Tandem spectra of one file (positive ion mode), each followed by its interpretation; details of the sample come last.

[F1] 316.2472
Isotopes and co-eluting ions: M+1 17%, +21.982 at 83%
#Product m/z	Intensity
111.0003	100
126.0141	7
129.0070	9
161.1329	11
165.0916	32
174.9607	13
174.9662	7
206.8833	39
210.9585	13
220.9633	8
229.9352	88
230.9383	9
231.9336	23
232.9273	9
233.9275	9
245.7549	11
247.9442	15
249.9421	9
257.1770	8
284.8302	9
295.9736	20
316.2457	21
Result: Best ion formula, uncertain: C17H34NO4+. A better scan would help confirm this. Some main peaks are unassigned, so the spectrum may be mixed. Elutes at 6.9 min. Energy setting: 15.

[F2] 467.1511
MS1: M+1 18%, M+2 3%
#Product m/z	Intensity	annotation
291.1192	100	C14H20NaO5+
292.1236	12
Result: Best ion formula, uncertain: C20H28NaO11+. A better scan would help confirm this. Confidence 0.80. Elutes at 7.0 min. Energy setting: 15.

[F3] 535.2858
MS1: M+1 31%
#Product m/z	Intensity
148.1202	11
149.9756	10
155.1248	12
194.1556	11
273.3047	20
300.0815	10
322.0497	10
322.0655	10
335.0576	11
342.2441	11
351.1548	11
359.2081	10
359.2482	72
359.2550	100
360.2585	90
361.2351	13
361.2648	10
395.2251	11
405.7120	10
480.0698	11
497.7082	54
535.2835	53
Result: Composition C27H44NaO9+; not identified further. A better scan would help confirm this. Some main peaks are unassigned, so the spectrum may be mixed. Elutes at 7.0 min. Energy setting: 15.

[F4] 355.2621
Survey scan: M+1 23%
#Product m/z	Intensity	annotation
105.0704	44	C8H9+
107.0852	13	C8H11+
117.0704	20	C9H9+
119.0855	26	C9H11+
121.1001	21	C9H13+
131.0876	29
133.1039	18
137.1322	51	C10H17+
143.0843	20	C11H11+
144.1023	31
145.1017	30	C11H13+
147.1164	16	C11H15+
155.1428	28	C10H19O+
157.0994	14
157.1039	18
159.1146	20
169.1024	17	C13H13+
171.1157	17	C13H15+
185.1306	15
199.1478	17	C15H19+
213.1633	38	C16H21+
355.2618	100	C24H35O2+ precursor
Result: Best ion formula, uncertain: C24H35O2+. Confidence 0.84. Elutes at 6.8 min. Energy setting: 15.

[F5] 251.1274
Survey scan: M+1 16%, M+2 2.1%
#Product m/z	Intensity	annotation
105.0701	21	C8H9+
117.0714	36	C9H9+
119.0881	21
128.0624	23
129.0709	35	C10H9+
131.0861	32	C10H11+
133.1007	18	C10H13+
143.0843	49	C11H11+
143.0875	26
145.1013	44	C11H13+
147.1173	29	C11H15+
157.1006	50	C12H13+ (C2H6O4 lost)
159.1172	79	C12H15+ (C2H4O4 lost)
161.1317	19	C12H17+ (C2H2O4 lost)
171.1172	13	C13H15+ (CH4O4 lost)
173.1331	25	C13H17+ (CH2O4 lost)
183.1150	18
185.1351	24
187.1486	43
199.1482	100
209.1165	27	C12H17O3+ (C2H2O lost)
213.1629	24
Result: Likely formula C14H18O4 ([M+H]+, ion C14H19O4+). Confidence 0.84. Elutes at 7.1 min. Energy setting: 15.

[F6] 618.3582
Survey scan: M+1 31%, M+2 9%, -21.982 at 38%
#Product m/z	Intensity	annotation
123.0833	1
177.1134	1
226.0659	3
244.0801	1
245.0887	1	C7H17O9+
293.2428	1	C17H34NaO2+
306.0855	1
341.0269	1
354.1971	1
377.8642	2
414.0351	1
425.3465	1
444.2160	1
444.3286	1
445.1889	2
499.3522	2
502.0627	1
515.2943	1	C28H44NaO7+
565.1506	2
581.3319	2
600.3534	1	C32H51NNaO8+ (H2O lost)
618.3597	100	C32H53NNaO9+ precursor
Result: [M+Na]+ of C32H53NO9; a weak lead is CC(=O)NC1C(OC2CCC3(C)C(C2)CC(O)C2C3CCC3(C)C(C(C)CCC(=O)O)CCC23)OC(CO)C(O)C1O or something close to it. A better scan would help confirm this. Confidence 0.50. Elutes at 6.8 min. Energy setting: 15.
Candidates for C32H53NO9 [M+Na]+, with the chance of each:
CC(=O)NC1C(OC2CCC3(C)C(C2)CC(O)C2C3CCC3(C)C(C(C)CCC(=O)O)CCC23)OC(CO)C(O)C1O 11%
CC(=O)NC1C(OC2CC3C4CCC(C(C)CCC(=O)O)C4(C)CCC3C3(C)CCC(O)CC23)OC(CO)C(O)C1O 9%
CC(=O)NC1C(OC2CCC3(C)C(CCC4C3CC(O)C3(C)C(C(C)CCC(=O)O)CCC43)C2)OC(CO)C(O)C1O 8%
CC(=O)NC1C(OC2CC3CC(O)CCC3(C)C3CCC4(C)C(C(C)CCC(=O)O)CCC4C23)OC(CO)C(O)C1O 5%
CC(=O)NC1C(OC2CCC3(C)C(C2)C(O)CC2C4CCC(C(C)CCC(=O)O)C4(C)CCC23)OC(CO)C(O)C1O 4%
other 63%

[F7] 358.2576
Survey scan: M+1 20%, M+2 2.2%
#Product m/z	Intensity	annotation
105.0699	11	C8H9+
107.0867	4	C8H11+
119.0861	12	C9H11+
121.1006	3	C9H13+
133.1036	5
135.1150	5
137.1326	18	C10H17+
144.1024	15	C7H14NO2+
145.1006	4	C11H13+
148.1241	4
149.1320	3	C11H17+
155.1423	12	C10H19O+
159.1159	6	C12H15+
161.1331	15	C12H17+
162.1355	6
175.1455	5
195.1221	4	C8H19O5+
197.1305	3
201.1608	7
203.1427	7
299.1836	8	C16H27O5+ (C3H9N lost)
358.2589	100	C19H36NO5+ precursor
Result: Likely formula C19H35NO5 ([M+H]+, ion C19H36NO5+). A better scan would help confirm this. Confidence 0.81. Elutes at 6.9 min. Energy setting: 15.

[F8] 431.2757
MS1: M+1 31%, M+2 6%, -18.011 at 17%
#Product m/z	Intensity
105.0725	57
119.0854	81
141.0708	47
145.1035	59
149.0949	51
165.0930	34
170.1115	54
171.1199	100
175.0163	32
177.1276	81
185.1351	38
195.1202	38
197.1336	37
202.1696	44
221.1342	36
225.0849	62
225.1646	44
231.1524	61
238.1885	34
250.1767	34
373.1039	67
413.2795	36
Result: Small ions: 141.0708 C11H9+. Elutes at 6.9 min. Energy setting: 15.

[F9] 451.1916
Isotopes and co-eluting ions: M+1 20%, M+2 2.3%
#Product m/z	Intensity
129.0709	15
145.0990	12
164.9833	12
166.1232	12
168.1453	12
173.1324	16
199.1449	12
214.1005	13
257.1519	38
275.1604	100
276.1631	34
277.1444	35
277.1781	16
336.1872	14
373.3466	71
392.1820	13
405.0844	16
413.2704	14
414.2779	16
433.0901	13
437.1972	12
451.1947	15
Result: Mass differences fit C6H8O6 to 275.1604. Small ions: 129.0709 C10H9+. Elutes at 6.7 min. Energy setting: 15.

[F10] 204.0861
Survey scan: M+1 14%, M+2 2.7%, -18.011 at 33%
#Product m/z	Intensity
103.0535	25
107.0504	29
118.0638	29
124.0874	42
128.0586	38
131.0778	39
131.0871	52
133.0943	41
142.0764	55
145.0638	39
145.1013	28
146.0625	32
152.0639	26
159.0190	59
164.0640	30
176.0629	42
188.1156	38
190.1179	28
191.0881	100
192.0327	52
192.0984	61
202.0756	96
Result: Best ion formula, uncertain: C8H14NO5+. A better scan would help confirm this. Some main peaks are unassigned, so the spectrum may be mixed. Elutes at 6.8 min. Energy setting: 15.

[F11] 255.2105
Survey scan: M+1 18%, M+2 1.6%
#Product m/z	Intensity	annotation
105.0710	46	C8H9+
105.8689	35
115.0540	67	C9H7+
117.0707	86	C9H9+
119.0886	50
121.8471	29
129.0700	63	C10H9+
131.0857	98	C10H11+
136.1223	43
143.0844	63	C11H11+
144.0934	32
145.1026	60	C11H13+
147.1156	57	C11H15+
159.1191	48
173.1334	43	C13H17+ (C6H10 lost)
173.1384	34
179.8632	30
185.1314	33	C14H17+ (C5H10 lost)
199.1493	100	C15H19+ (C4H8 lost)
201.1657	68	C15H21+ (C4H6 lost)
214.1644	29
255.2096	89	C19H27+ precursor
Result: Best ion formula, uncertain: C19H27+. Confidence 0.58. Elutes at 7.1 min. Energy setting: 15.
Candidates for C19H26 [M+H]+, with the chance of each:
C=C1CCCC2(C)c3ccc(C(C)C)cc3CCC12 20%
CC12CCCC1C1C=CC3=CC=CCC3(C)C1CC2 3%
other 77%

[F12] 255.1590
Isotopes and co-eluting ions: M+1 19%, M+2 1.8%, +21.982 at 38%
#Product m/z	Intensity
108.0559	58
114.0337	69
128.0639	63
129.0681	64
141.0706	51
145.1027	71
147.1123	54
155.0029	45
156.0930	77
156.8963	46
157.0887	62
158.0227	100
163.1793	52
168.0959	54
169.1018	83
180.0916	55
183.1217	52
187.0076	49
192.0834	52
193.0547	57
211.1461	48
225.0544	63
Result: Composition C14H23O4+; not identified further. May be an in-source fragment. Some main peaks are unassigned, so the spectrum may be mixed. Elutes at 6.8 min. Energy setting: 15.

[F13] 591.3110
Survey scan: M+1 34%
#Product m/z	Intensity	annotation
126.0514	22
138.0547	42
145.1004	40	C11H13+
202.8045	55
232.0782	24
237.1627	23
255.8887	18
295.2401	20
305.8983	35
338.0953	23
343.1605	33	C13H27O10+
354.0303	28
381.3104	37	C25H42NaO+
414.2869	37
414.2977	100
415.2624	58
415.2704	59
415.2838	34
415.2983	37
470.1806	18
470.2626	19
495.3290	18
Result: [M+Na]+ of C30H48O10; a weak lead is CC(CCC(=O)O)C1CCC2C3C(O)CC4CC(OC5OC(C(=O)O)C(O)C(O)C5O)CCC4(C)C3CCC12C or something close to it. A better scan would help confirm this. Confidence 0.54. Elutes at 7.0 min. Energy setting: 15.

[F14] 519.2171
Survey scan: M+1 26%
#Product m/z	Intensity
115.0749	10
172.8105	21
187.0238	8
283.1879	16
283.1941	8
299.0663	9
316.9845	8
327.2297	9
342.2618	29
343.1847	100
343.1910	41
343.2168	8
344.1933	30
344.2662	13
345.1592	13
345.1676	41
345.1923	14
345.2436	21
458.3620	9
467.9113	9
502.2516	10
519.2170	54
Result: Composition C25H36NaO10+; not identified further. A better scan would help confirm this. Elutes at 6.9 min. Energy setting: 15.

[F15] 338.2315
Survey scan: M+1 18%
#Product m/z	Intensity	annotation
105.0713	10	C8H9+
107.0848	7	C8H11+
119.0864	5	C9H11+
120.9002	5
121.0642	9	C8H9O+
121.1015	9	C9H13+
131.0862	10	C10H11+
135.1166	7	C10H15+
144.1027	29	C7H14NO2+
149.1300	18
149.1348	21
150.1356	11
157.0517	6
159.1198	9
160.1198	6
177.1267	19	C12H17O+
214.0562	11
242.2465	5
251.2927	5
279.1592	54	C16H23O4+ (C3H9N lost)
280.1618	6
338.2303	100	C19H32NO4+ precursor
Result: Best ion formula, uncertain: C19H32NO4+. Confidence 0.60. Elutes at 6.8 min. Energy setting: 15.

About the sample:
Instrument: Waters SYNAPT G2-S
